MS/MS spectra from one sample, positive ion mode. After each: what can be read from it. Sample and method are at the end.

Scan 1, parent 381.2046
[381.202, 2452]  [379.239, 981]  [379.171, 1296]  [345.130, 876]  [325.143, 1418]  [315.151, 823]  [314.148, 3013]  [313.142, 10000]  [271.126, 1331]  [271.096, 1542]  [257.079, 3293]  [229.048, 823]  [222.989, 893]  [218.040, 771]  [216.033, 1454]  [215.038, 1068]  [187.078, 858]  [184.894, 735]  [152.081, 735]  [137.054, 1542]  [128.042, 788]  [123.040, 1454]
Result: Best ion formula, uncertain: C22H30NaO4+. This scan alone may not settle the call. Elutes at 696 s.

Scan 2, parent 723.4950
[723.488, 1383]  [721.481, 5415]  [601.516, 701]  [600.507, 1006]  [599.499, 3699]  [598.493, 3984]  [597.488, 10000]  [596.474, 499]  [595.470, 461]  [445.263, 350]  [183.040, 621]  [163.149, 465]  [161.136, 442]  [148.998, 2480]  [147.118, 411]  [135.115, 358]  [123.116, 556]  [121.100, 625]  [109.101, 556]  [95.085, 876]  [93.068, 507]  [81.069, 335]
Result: Ion C41H72O8P+, likely [M+H]+ of C41H71O8P; structure open. Likely class: Glycerophospholipids. Estimated probability 0.90. Elutes at 697 s.
Fragment ions: 95.085 C7H11+ | 109.101 C8H13+ | 123.116 C9H15+ | 163.149 C12H19+ | 601.516 C39H69O4+ | 723.488 precursor
Ranked candidates for C41H71O8P [M+H]+: CCC=CCC=CCC=CCCCCCCCC(=O)OC(COC(=O)CCCCCCCC=CCC=CCCCCC)COP(=O)(O)OCC (0.30) | none of these (0.70)

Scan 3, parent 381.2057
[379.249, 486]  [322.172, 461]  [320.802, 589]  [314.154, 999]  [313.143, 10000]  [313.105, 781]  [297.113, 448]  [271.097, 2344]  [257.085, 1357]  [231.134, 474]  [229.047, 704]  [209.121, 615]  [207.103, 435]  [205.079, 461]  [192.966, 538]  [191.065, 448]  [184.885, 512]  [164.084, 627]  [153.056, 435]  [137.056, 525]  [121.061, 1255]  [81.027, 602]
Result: Best ion formula, uncertain: C24H29O4+. Estimated probability 0.57. Elutes at 697 s.
Fragment ions: 271.097 C16H15O4+ | 297.113 C18H17O4+ (C6H12 lost) | 313.143 C19H21O4+ (C5H8 lost)
Ranked candidates for C24H28O4 [M+H]+: Ponfolin, C=CC(C)(C)Oc1c2c(c(C(C)(C)C=C)c3oc(=O)ccc13)OC(C)(C)C=C2 (0.20) | Kinocoumarin, C=CC(C)(C)C1=Cc2c(c(C(C)(C)C=C)c3oc(=O)ccc3c2O)OC1(C)C (0.08) | none of these (0.72)

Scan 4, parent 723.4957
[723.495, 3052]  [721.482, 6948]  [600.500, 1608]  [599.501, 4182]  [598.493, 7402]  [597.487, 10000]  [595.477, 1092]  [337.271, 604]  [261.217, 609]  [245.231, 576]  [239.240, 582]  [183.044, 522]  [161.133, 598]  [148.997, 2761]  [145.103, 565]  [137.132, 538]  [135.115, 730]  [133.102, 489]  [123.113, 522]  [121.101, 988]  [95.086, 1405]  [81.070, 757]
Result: Ion C41H72O8P+, likely [M+H]+ of C41H71O8P; structure open. Likely class: Glycerophospholipids. Estimated probability 0.90. Elutes at 698 s.
Fragment ions: 81.070 C6H9+ | 95.086 C7H11+ | 121.101 C9H13+ | 133.102 C10H13+ | 137.132 C10H17+ | 161.133 C12H17+ | 183.044 C12H7O2+ | 598.493 C39H66O4+• | 599.501 C39H67O4+ | 723.495 precursor
Ranked candidates for C41H71O8P [M+H]+: CCC=CCC=CCC=CCCCCCCCC(=O)OC(COC(=O)CCCCCCCC=CCC=CCCCCC)COP(=O)(O)OCC (0.30) | none of these (0.70)

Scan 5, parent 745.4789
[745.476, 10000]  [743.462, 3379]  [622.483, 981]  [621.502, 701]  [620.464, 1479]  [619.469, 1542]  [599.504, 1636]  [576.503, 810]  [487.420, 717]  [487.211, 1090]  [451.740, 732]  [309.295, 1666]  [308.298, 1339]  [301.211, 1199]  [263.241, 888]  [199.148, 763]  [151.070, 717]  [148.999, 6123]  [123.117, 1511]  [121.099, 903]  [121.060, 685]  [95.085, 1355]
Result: Best ion formula, uncertain: C41H71NaO8P+. This ion alone may not settle the call. Elutes at 698 s.

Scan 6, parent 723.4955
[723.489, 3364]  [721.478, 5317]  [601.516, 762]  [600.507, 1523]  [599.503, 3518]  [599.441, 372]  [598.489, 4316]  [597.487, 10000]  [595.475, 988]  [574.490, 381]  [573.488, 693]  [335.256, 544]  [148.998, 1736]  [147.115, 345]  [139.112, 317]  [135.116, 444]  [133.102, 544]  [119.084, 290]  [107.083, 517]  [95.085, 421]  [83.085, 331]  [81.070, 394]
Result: Ion C41H72O8P+, likely [M+H]+ of C41H71O8P; structure open. Estimated probability 0.89. Elutes at 699 s.
Fragment ions: 95.085 C7H11+ | 573.488 C37H65O4+ | 599.503 C39H67O4+ | 601.516 C39H69O4+ | 723.489 precursor
Ranked candidates for C41H71O8P [M+H]+: CCC=CCC=CCC=CCCCCCCCC(=O)OC(COC(=O)CCCCCCCC=CCC=CCCCCC)COP(=O)(O)OCC (0.30) | none of these (0.70)

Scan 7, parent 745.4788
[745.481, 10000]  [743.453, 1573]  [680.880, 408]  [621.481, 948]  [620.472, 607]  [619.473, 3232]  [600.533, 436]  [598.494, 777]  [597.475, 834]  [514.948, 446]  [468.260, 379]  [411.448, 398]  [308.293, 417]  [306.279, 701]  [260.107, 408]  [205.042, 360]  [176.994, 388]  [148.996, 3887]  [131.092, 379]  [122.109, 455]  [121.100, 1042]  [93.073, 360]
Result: The ion is C41H71NaO8P+. This ion alone may not settle the call. Elutes at 699 s.

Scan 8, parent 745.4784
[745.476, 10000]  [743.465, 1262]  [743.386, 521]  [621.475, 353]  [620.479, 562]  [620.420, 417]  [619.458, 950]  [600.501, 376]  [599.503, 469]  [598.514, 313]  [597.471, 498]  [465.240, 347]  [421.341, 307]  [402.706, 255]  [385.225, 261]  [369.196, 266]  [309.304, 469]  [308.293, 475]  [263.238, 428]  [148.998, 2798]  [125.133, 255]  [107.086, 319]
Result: Best ion formula, uncertain: C41H71NaO8P+. Elutes at 700 s.

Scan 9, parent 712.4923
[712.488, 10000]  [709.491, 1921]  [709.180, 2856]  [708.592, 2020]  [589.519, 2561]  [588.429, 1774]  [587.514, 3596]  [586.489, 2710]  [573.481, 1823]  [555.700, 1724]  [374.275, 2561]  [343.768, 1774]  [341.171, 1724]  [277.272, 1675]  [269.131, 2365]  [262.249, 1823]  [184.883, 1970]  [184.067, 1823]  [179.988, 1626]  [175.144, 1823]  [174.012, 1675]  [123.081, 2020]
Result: Best ion formula, uncertain: C39H71NO8P+. Elutes at 700 s.

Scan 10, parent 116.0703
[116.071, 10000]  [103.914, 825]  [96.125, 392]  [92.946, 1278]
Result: The ion is C5H10NO2+. This scan alone may not settle the call. Elutes at 700 s.

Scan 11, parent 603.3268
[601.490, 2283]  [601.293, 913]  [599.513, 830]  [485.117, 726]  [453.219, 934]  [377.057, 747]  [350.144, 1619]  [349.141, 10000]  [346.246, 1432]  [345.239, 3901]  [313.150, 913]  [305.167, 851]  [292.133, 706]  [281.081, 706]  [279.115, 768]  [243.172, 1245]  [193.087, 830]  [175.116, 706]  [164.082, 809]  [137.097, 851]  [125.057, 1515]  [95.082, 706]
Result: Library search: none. No confident formula. By mass alone: 137.097 C9H13O+. Elutes at 701 s.

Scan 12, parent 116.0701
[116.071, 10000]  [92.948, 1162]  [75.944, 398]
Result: The ion is C5H10NO2+. This scan alone may not settle the call. Elutes at 701 s.

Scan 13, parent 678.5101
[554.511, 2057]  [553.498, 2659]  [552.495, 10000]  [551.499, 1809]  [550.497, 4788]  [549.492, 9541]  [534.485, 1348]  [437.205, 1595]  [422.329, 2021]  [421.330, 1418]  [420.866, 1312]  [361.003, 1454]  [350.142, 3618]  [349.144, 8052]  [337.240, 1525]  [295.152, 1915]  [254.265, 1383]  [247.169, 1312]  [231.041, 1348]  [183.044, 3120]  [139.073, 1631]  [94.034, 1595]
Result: Best ion formula, uncertain: C36H73NO8P+. This scan alone may not settle the call. Elutes at 704 s.

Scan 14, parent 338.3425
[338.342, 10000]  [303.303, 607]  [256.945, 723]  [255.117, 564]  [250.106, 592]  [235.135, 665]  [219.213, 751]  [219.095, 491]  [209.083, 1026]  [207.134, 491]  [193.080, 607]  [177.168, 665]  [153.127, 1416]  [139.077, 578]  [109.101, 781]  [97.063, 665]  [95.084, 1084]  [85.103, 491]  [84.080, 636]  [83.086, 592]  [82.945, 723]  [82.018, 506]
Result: Best ion formula, uncertain: C22H44NO+. Elutes at 707 s.

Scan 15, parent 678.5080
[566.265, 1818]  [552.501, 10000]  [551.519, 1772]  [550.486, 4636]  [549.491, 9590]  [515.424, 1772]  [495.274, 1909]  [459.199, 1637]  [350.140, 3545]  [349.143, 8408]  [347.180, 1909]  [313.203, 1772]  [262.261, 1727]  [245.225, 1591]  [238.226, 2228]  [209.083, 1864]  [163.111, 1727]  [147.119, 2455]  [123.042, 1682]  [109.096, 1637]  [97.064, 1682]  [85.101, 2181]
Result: Best ion formula, uncertain: C36H73NO8P+. This scan alone may not settle the call. Elutes at 707 s.

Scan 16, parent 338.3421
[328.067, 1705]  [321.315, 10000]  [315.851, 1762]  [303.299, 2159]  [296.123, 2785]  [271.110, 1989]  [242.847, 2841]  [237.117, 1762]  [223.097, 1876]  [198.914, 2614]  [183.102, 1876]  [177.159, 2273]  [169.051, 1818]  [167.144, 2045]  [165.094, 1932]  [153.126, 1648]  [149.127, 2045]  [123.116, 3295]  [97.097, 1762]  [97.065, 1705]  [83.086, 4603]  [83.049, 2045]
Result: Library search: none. No confident formula. Neutral losses: NH3 to 321.315. By mass alone: 97.065 C6H9O+, 83.086 C6H11+, 83.049 C5H7O+. Elutes at 708 s.

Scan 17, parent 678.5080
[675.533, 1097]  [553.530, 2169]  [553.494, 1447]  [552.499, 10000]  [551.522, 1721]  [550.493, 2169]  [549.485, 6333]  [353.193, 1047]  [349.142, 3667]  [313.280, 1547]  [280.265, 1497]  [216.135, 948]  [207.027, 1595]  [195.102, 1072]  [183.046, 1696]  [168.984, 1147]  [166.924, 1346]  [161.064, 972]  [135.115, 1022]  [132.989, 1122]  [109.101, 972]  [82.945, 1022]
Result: Best ion formula, uncertain: C36H73NO8P+. This scan alone may not settle the call. Estimated probability 0.82. Elutes at 708 s.
Fragment ions: 109.101 C8H13+ | 195.102 C11H15O3+ | 207.027 C3H12O8P+ | 280.265 C18H34NO+ | 549.485 C35H65O4+ | 550.493 C31H69NO4P+ | 552.499 C34H66NO4+

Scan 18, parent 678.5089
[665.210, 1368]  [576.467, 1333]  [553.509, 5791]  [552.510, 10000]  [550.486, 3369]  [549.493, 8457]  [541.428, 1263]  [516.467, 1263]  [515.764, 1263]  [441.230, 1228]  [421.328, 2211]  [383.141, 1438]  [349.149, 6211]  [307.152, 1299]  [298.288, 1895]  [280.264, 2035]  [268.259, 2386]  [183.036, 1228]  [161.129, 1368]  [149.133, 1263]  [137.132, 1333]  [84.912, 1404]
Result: Best ion formula, uncertain: C36H73NO8P+. This scan alone may not settle the call. Elutes at 709 s.

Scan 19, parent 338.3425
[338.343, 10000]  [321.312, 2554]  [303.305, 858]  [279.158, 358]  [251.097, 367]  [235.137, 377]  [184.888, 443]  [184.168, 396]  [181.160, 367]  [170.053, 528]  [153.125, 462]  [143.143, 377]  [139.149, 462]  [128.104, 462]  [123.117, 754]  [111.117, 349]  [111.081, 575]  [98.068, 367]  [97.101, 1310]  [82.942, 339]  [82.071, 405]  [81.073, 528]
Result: Best ion formula, uncertain: C22H44NO+. Elutes at 710 s.

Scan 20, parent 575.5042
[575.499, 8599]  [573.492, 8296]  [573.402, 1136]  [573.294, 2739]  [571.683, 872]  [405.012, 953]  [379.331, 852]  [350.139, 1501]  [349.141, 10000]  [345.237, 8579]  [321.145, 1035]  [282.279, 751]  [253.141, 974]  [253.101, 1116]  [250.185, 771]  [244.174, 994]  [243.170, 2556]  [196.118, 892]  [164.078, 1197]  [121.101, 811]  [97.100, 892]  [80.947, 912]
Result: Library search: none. No confident formula. By mass alone: 121.101 C9H13+. Elutes at 712 s.

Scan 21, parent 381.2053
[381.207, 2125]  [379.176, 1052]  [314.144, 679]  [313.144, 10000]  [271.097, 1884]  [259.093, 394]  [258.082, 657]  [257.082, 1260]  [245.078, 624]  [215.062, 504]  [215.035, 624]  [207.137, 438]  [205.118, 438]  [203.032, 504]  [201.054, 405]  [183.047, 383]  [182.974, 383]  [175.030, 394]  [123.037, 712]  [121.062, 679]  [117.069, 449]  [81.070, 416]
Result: Best ion formula, uncertain: C22H30NaO4+. This scan alone may not settle the call. Elutes at 716 s.

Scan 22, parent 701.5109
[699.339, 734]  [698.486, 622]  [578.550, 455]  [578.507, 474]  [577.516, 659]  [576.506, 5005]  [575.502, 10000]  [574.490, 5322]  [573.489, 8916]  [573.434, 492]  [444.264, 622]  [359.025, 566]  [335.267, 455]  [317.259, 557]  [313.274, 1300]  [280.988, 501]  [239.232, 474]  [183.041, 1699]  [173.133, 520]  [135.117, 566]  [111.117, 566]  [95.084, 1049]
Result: [M+H]+ of C39H73O8P; probably 1-palmitoyl-2-linoleoyl-glycero-3-phosphoethanol, CCCCCC=CCC=CCCCCCCCC(=O)OC(COC(=O)CCCCCCCCCCCCCCC)COP(=O)(O)OCC or a near isomer. Likely class: Glycerophospholipids. Estimated probability 0.74. Elutes at 716 s.
Fragment ions: 111.117 C8H15+ | 135.117 C10H15+ | 173.133 C13H17+ | 183.041 C5H12O5P+ | 313.274 C19H37O3+ | 573.489 C37H65O4+ | 575.502 C37H67O4+ | 577.516 C37H69O4+
Ranked candidates for C39H73O8P [M+H]+: 1-palmitoyl-2-linoleoyl-glycero-3-phosphoethanol, CCCCCC=CCC=CCCCCCCCC(=O)OC(COC(=O)CCCCCCCCCCCCCCC)COP(=O)(O)OCC (0.31) | CCCCCC=CCC=CCCCCCCCC(=O)OCC(COP(=O)(O)OCC)OC(=O)CCCCCCCCCCCCCCC (0.06) | CCCCCC=CCCCCCCCC(=O)OCC(COP(=O)(O)OCC)OC(=O)CCCCCCCC=CCCCCCCCCC (0.05) | CCCC=CCCCCCCCC(=O)OCC(COP(=O)(O)OCC)OC(=O)CCCCCCCCCC=CCCCCCCCCC (0.04) | CCCCC=CCCCCCCCC(=O)OCC(COP(=O)(O)OCC)OC(=O)CCCCCCCCCC=CCCCCCCCC (0.04) | none of these (0.50)

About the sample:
Instrument: maXis 4G
Method: maXis 4G LC-MS
Run type: blank
Title: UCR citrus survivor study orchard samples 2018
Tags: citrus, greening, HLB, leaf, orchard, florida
